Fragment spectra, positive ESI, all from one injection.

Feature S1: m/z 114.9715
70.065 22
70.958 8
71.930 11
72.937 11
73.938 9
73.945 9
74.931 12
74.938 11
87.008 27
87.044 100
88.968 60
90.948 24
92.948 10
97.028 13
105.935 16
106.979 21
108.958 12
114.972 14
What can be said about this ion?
Likely inorganic or metal-containing ion. Retention time: 6.8 min.

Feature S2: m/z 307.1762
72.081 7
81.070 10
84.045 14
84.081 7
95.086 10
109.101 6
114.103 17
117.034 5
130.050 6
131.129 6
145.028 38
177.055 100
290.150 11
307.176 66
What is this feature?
Likely Feruloyl agmatine, COc1cc(C=CC(=O)NCCCCNC(=N)N)ccc1O (C15H22N4O3, [M+H]+). Likely class: Cinnamic acids and derivatives. Retention time: 6.9 min.
Fragment ions: 72.081 C4H10N+; 81.070 C6H9+; 84.045 C4H6NO+; 84.081 C5H10N+; 95.086 C7H11+; 109.101 C8H13+ (C7H10N4O3 lost); 114.103 C5H12N3+ (C10H11NO3 lost); 117.034 C8H5O+ (C7H18N4O2 lost); 130.050 C5H8NO3+ (C10H15N3 lost); 131.129 C5H15N4+ (C10H8O3 lost); 145.028 C9H5O2+ (C6H18N4O lost); 177.055 C10H9O3+ feruloyl acylium; 290.150 C15H20N3O3+ (NH3 lost); 307.176 precursor
Ranked candidates for C15H22N4O3 [M+H]+: Feruloyl agmatine, COc1cc(C=CC(=O)NCCCCNC(=N)N)ccc1O (0.76); something else (0.24)

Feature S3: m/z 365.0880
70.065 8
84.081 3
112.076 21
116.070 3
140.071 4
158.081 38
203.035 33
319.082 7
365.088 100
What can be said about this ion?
Neutral losses: C6H10O5 to 203.035. Low-mass fragments fit 158.081 C7H12NO3+, 116.070 C5H10NO2+, 112.076 C6H10NO+, 84.081 C5H10N+, 70.065 C4H8N+. Tentative formulas, best first: C18H13N4O5+, score 0.70. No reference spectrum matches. Retention time: 7.1 min.

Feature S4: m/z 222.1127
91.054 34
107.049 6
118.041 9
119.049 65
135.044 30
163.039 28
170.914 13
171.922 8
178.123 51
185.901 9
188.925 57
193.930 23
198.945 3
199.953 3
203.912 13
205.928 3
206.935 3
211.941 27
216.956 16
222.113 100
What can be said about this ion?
Ion C12H16NO3+, likely [M+H]+ of C12H15NO3; structure open. A better scan would help confirm this. Retention time: 7.2 min.
Fragment ions: 91.054 C7H7+ (C5H9NO3 lost); 107.049 C7H7O+ (C5H9NO2 lost); 118.041 C8H6O+•; 119.049 C8H7O+ (C4H9NO2 lost); 135.044 C8H7O2+ (C4H9NO lost); 163.039 C9H7O3+ (C3H9N lost); 178.123 C11H16NO+ (CO2 lost); 222.113 precursor

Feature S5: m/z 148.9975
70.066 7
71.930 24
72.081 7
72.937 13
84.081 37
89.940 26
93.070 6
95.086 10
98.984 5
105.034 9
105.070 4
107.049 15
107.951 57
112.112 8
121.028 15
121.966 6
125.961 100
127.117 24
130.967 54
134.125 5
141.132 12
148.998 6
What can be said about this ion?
Likely inorganic or metal-containing ion. Retention time: 7.3 min.

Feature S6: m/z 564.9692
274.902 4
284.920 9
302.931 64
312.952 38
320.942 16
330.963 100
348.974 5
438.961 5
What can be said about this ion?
Likely inorganic or metal-containing ion. Retention time: 7.3 min.

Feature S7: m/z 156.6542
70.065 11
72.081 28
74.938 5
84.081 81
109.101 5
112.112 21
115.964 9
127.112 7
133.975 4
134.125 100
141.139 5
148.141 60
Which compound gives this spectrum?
No confident formula. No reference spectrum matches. Retention time: 7.6 min.

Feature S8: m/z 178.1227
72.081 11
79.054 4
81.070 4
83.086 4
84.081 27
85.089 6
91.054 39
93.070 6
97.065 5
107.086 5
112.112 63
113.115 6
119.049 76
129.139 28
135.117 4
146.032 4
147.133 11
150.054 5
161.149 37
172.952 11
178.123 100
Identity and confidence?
Ion C11H16NO+, likely [M+H]+ of C11H15NO; structure open. Retention time: 7.8 min.
Fragment ions: 72.081 C4H10N+ (C7H6O lost); 79.054 C6H7+ (C5H9NO lost); 81.070 C6H9+ (C5H7NO lost); 83.086 C6H11+ (C5H5NO lost); 84.081 C5H10N+ (C6H6O lost); 91.054 C7H7+ (C4H9NO lost); 93.070 C7H9+ (C4H7NO lost); 97.065 C6H9O+ (C5H7N lost); 107.086 C8H11+ (C3H5NO lost); 112.112 C7H14N+ (C4H2O lost); 119.049 C8H7O+ (C3H9N lost); 135.117 C10H15+ (HNCO lost); 178.123 precursor

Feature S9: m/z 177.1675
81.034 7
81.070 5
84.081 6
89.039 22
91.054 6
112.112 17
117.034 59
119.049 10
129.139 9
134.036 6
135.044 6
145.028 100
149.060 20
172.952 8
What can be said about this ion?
No confident formula. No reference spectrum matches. Retention time: 7.8 min.

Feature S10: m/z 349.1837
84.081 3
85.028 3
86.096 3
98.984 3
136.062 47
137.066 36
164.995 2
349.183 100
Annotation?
Best ion formula, uncertain: C14H30NaO8+. This ion alone may not settle the call. Retention time: 8.0 min.

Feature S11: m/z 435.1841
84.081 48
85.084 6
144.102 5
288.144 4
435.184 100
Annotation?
Low-mass fragments fit 144.102 C7H14NO2+, 84.081 C5H10N+. No confident formula. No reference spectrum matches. Retention time: 8.1 min.

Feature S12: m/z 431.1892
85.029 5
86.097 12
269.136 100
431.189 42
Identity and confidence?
Neutral losses: C6H10O5 to 269.136. Low-mass fragments fit 86.097 C5H12N+. No confident formula. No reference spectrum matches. Retention time: 8.1 min.

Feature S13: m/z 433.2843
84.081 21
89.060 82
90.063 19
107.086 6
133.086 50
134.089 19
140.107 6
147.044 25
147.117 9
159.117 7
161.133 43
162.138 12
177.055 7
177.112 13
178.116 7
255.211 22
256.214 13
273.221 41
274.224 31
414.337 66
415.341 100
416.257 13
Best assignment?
Best ion formula, uncertain: C18H42NO10+. What was isolated is the M+1 isotope of that ion. Retention time: 8.2 min.

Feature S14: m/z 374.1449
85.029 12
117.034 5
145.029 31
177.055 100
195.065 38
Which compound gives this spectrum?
[M+NH4]+ of C16H20O9; a weak lead is COc1cc(C=CC(=O)O)ccc1OC1OC(CO)C(O)C(O)C1O or something close to it. Likely class: Organooxygen compounds. Retention time: 8.3 min.
Fragment ions: 85.029 C4H5O2+; 117.034 C8H5O+; 145.029 C9H5O2+; 177.055 C10H9O3+ (C6H15NO6 lost); 195.065 C10H11O4+ (C6H13NO5 lost)
Ranked candidates for C16H20O9 [M+NH4]+: COc1cc(C=CC(=O)O)ccc1OC1OC(CO)C(O)C(O)C1O (0.61); Feruloyl Hexoside, COc1cc(C=CC(=O)OC2OC(CO)C(O)C(O)C2O)ccc1O (0.12); something else (0.27)

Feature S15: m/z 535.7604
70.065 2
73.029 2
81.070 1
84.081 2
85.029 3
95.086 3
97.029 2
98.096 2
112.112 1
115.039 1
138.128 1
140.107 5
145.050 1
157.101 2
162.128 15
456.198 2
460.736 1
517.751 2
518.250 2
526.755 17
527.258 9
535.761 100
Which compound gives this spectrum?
Low-mass fragments fit 162.128 C11H16N+, 157.101 C12H13+, 138.128 C9H16N+, 115.039 C5H7O3+, 112.112 C7H14N+, 98.096 C6H12N+, 97.029 C5H5O2+, 95.086 C7H11+, 85.029 C4H5O2+, 84.081 C5H10N+, 81.070 C6H9+, 73.029 C3H5O2+, 70.065 C4H8N+. No confident formula. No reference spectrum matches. Retention time: 8.3 min.

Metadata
Source: Solanum lycopersicum
Mass spectrometer: Q Exactive
Sample: method: Scherzo column, positive ESI, Q Exactive; material: Seedling; time: 24h; extract: methanol-water (1:1)
Title: Tomato Endophyte Positive Mode
